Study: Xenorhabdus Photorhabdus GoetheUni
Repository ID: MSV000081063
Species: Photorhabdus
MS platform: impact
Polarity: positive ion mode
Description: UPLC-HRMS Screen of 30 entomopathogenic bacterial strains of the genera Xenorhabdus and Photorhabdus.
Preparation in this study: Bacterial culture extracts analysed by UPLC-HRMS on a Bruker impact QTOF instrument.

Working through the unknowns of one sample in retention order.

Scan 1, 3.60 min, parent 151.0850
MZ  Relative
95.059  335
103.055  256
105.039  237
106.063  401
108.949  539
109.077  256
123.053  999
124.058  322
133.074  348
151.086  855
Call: Ion formula probably C8H11N2O+.
Fragment ions: 95.059 C5H7N2+ (loss of C3H4O); 106.063 C7H8N+ (loss of CH3NO); 109.077 C6H9N2+ (loss of C2H2O); 123.053 C6H7N2O+ (loss of C2H4); 133.074 C8H9N2+ (loss of H2O); 151.086 C8H11N2O+ (precursor)
Chance of each structure for C8H10N2O [M+H]+: 0.14 7,8-Dihydro-3-methylpyrrolo[1,2-a]pyrimidin-2(6H)-one, Cc1cn2c(nc1=O)CCC2; 0.86 not listed

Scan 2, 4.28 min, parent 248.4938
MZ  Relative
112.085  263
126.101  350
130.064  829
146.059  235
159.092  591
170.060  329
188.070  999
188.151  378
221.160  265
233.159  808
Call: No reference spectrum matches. No formula scored well.

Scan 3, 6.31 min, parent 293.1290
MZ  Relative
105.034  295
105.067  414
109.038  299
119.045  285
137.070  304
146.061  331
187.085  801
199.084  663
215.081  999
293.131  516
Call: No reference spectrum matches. No formula scored well. Precursor loses C6H6 to 215.081.

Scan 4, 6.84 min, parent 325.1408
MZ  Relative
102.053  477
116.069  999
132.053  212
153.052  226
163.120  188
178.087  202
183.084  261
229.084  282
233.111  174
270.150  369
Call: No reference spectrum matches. No formula scored well. Low-mass fragments fit 116.069 C5H10NO2+, 102.053 C4H8NO2+.

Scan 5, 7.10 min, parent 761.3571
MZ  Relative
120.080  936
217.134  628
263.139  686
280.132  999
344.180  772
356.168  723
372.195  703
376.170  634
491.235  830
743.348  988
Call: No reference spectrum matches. No formula scored well. Precursor loses H2O to 743.348.

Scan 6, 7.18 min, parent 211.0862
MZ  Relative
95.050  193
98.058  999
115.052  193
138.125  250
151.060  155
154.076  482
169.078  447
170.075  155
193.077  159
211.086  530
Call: Composition C13H11N2O+; not identified further. This scan alone may not settle the call. Much of the strong signal is not assigned to this ion.

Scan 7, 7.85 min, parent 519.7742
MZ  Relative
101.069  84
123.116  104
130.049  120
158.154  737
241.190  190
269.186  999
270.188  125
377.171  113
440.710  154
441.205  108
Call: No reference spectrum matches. No formula scored well. Low-mass fragments fit 158.154 C9H20NO+, 101.069 C4H9N2O+.

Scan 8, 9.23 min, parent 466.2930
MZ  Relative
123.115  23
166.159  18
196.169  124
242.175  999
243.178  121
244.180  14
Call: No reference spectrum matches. Ranked ion formulas (unconfirmed): C29H40NO4+ (score 0.45, explains 100%); C22H45NO7P+ (score 0.13, explains 100%).

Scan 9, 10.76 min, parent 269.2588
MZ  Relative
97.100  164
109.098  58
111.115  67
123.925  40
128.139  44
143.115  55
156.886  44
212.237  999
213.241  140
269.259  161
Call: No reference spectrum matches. Ranked ion formulas (unconfirmed): C16H33N2O+ (score 0.41, explains 52%). Low-mass fragments fit 111.115 C8H15+, 97.100 C7H13+.
